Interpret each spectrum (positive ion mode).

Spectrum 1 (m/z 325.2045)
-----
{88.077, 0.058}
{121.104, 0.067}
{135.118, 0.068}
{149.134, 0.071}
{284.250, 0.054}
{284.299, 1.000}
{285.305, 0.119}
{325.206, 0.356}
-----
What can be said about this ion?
Ion formula probably C18H29O5+. This spectrum alone may not be enough to confirm it. Some main peaks are unassigned, so the spectrum may be mixed. tR 8.5 min.

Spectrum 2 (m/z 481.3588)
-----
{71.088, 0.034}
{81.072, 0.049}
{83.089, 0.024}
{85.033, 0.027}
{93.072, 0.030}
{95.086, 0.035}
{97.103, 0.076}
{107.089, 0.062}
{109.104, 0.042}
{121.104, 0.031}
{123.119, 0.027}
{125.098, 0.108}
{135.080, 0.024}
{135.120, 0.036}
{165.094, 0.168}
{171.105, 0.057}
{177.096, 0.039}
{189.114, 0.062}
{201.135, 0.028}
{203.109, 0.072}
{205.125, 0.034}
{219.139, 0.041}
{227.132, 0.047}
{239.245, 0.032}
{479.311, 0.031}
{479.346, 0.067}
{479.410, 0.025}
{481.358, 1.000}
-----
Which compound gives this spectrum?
Low-mass fragments fit 125.098 C8H13O+, 123.119 C9H15+, 97.103 C7H13+, 95.086 C7H11+, 93.072 C7H9+, 81.072 C6H9+. tR 8.6 min.

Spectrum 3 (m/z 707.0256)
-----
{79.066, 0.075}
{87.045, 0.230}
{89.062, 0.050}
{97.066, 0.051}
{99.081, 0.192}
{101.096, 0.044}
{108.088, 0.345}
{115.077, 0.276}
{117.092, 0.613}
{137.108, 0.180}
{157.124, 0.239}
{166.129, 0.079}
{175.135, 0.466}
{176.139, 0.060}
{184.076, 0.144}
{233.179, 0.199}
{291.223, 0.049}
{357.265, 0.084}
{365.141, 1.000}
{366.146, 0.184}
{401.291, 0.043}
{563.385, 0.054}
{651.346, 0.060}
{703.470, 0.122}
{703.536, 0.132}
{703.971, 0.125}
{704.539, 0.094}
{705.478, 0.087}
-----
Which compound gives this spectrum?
Low-mass fragments fit 89.062 C4H9O2+, 87.045 C4H7O2+. tR 9.2 min.

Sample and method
Sample origin: Homo sapiens
Mass spectrometer: maXis
Preparation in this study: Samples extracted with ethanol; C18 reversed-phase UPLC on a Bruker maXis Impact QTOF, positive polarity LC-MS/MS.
Sample metadata: method: C18 RP-UPLC maXis Impact positive mode; clinical group: healthy late preterm infant; material: feces
Keywords: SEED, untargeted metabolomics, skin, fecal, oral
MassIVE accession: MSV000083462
